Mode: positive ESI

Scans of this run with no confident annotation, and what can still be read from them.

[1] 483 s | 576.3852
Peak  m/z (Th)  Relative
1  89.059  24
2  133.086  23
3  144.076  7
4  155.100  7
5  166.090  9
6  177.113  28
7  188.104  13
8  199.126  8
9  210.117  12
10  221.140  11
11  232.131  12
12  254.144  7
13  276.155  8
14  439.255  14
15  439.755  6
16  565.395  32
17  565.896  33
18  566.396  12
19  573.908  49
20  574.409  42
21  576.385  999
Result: Small ions: 144.076 C5H10N3O2+, 133.086 C6H13O3+. Possible markers: 133.086 (polyethylene glycol unit). No confident formula. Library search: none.

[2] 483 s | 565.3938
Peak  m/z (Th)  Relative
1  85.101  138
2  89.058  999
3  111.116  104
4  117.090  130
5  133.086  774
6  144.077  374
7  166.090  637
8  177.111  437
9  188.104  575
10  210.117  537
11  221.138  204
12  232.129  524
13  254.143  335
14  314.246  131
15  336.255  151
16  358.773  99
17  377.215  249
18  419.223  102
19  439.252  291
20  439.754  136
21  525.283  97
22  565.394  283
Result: Small ions: 133.086 C6H13O3+, 111.116 C8H15+, 85.101 C6H13+. Possible markers: 133.086 (polyethylene glycol unit). No confident formula. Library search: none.

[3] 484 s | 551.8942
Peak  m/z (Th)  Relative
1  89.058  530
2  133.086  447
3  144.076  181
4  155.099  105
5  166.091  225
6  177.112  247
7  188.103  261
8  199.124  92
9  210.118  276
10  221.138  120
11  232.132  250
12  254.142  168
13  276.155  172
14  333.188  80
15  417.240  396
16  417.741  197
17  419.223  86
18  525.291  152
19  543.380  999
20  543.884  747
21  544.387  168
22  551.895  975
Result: Small ions: 144.076 C5H10N3O2+, 133.086 C6H13O3+. Possible markers: 133.086 (polyethylene glycol unit). No confident formula. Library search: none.

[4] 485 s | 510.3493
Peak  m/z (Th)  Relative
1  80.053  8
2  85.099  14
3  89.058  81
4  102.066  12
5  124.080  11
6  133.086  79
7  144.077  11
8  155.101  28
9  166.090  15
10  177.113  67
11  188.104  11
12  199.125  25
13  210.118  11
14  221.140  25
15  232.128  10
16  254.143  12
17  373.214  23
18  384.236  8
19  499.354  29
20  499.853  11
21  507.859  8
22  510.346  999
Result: Tentative composition C25H54NO5P2+. A better scan would help confirm this.

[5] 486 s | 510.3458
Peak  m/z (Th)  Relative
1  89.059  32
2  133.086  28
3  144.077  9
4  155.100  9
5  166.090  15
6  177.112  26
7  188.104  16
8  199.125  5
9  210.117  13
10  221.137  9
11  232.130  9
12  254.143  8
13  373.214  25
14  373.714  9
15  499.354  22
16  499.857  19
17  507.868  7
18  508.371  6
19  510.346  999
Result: Tentative composition C25H54NO5P2+. A better scan would help confirm this.

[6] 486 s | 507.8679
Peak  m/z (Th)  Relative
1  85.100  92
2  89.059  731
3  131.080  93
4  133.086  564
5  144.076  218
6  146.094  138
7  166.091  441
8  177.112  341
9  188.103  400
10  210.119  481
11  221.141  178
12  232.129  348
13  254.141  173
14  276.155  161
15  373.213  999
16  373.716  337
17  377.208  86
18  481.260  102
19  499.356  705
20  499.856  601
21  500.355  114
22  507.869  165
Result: Small ions: 144.076 C5H10N3O2+, 133.086 C6H13O3+. Possible markers: 133.086 (polyethylene glycol unit). No confident formula. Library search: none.

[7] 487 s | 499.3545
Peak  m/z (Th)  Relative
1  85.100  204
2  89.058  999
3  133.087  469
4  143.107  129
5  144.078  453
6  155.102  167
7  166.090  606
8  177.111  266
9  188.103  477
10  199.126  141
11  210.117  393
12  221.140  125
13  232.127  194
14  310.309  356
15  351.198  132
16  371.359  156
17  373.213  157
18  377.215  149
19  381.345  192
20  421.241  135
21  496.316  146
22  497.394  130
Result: Small ions: 143.107 C8H15O2+. No confident formula. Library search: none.

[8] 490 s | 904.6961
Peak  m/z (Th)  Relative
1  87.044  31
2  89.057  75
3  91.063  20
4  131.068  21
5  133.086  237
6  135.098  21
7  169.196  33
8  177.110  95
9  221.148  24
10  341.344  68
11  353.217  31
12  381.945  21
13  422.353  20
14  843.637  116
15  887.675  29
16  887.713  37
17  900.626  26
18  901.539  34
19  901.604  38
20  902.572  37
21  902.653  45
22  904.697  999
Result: Small ions: 133.086 C6H13O3+, 87.044 C4H7O2+. Possible markers: 133.086 (polyethylene glycol unit). No confident formula. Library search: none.

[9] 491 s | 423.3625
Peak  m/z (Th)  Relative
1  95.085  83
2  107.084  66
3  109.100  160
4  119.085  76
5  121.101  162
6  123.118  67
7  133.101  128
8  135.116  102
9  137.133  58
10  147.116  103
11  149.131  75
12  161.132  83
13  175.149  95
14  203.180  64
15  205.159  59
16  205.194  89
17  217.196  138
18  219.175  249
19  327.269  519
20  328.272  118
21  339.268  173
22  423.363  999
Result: Ion C30H47O+, likely [M+H]+ of C30H46O; structure open.
Peaks:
- 423.363 precursor
- 339.268 C24H35O+ loss of C6H12
- 327.269 C23H35O+ loss of C7H12
- 203.180 C15H23+
- 175.149 C13H19+
- 161.132 C12H17+
- 149.131 C11H17+
- 147.116 C11H15+
- 137.133 C10H17+
- 135.116 C10H15+
- 133.101 C10H13+
- 121.101 C9H13+
- 119.085 C9H11+
- 109.100 C8H13+
- 95.085 C7H11+

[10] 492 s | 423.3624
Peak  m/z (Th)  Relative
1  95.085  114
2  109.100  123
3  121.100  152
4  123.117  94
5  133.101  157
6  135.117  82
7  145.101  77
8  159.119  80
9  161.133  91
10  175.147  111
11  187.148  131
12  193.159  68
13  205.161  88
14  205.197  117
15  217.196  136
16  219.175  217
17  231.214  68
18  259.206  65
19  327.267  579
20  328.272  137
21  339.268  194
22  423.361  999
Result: Ion C30H47O+, likely [M+H]+ of C30H46O; structure open.
Peaks:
- 423.361 precursor
- 339.268 C24H35O+ loss of C6H12
- 327.267 C23H35O+ loss of C7H12
- 259.206 C18H27O+ loss of C12H20
- 193.159 C13H21O+
- 187.148 C14H19+
- 161.133 C12H17+
- 145.101 C11H13+
- 135.117 C10H15+
- 133.101 C10H13+
- 123.117 C9H15+
- 109.100 C8H13+
- 95.085 C7H11+

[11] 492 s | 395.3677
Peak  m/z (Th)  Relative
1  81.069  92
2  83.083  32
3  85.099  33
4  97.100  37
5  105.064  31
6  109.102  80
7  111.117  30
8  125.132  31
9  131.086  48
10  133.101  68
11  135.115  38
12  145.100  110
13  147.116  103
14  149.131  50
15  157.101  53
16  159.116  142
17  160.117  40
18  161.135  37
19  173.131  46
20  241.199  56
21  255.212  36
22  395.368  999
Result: Composition C29H47+; not identified further. A better scan would help confirm this.
Peaks:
- 173.131 C13H17+
- 159.116 C12H15+
- 157.101 C12H13+
- 147.116 C11H15+
- 145.100 C11H13+
- 133.101 C10H13+
- 131.086 C10H11+
- 125.132 C9H17+
- 111.117 C8H15+
- 109.102 C8H13+
- 81.069 C6H9+

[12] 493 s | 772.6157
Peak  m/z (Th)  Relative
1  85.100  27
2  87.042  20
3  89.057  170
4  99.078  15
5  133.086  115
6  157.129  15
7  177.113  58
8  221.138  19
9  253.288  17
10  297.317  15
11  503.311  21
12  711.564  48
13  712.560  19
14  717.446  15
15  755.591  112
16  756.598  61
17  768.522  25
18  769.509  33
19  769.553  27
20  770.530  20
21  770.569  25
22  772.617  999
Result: Composition C40H86NO12+; not identified further. A better scan would help confirm this.

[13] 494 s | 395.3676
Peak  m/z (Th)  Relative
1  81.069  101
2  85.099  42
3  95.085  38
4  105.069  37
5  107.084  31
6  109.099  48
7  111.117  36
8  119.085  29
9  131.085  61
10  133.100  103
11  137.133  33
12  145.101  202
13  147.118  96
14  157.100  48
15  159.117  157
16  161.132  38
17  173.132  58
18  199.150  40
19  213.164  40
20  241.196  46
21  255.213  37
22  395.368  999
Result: Tentative composition C29H47+. Likely class: Steroids and steroid derivatives.
Structure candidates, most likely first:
- Ikshusterol, CCC(CCC(C)C1CCC2C3C(O)C=C4CC(O)CCC4(C)C3CCC12C)C(C)C as [M+H-2H2O]+, p=0.19
- Stigmast-4-ene-3,6-diol, CCC(CCC(C)C1CCC2C3CC(O)C4=CC(O)CCC4(C)C3CCC12C)C(C)C as [M+H-2H2O]+, p=0.04
- CCC(CCC(C)C1CCC2C3C=CC4=CC=CCC4(C)C3CCC12C)C(C)C as [M+H]+, p=0.04
- not listed, p=0.73
Peaks:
- 395.368 precursor
- 213.164 C16H21+ loss of C13H26
- 173.132 C13H17+
- 161.132 C12H17+
- 159.117 C12H15+
- 157.100 C12H13+
- 147.118 C11H15+
- 145.101 C11H13+
- 137.133 C10H17+
- 133.100 C10H13+
- 131.085 C10H11+
- 119.085 C9H11+
- 111.117 C8H15+
- 105.069 C8H9+
- 95.085 C7H11+
- 81.069 C6H9+

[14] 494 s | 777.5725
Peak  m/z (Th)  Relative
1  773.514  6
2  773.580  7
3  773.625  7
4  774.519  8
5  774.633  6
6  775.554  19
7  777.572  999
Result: Tentative composition C40H82NaO12+. This ion alone may not settle the call.

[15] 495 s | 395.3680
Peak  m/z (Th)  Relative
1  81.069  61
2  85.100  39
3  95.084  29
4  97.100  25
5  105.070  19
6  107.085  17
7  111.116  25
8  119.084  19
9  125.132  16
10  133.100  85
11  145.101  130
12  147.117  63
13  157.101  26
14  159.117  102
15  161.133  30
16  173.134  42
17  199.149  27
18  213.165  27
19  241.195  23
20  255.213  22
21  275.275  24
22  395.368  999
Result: Composition C29H47+; not identified further. A better scan would help confirm this.
Peaks:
- 395.368 precursor
- 241.195 C18H25+ loss of C11H22
- 161.133 C12H17+
- 159.117 C12H15+
- 157.101 C12H13+
- 147.117 C11H15+
- 145.101 C11H13+
- 133.100 C10H13+
- 125.132 C9H17+
- 107.085 C8H11+
- 105.070 C8H9+
- 85.100 C6H13+
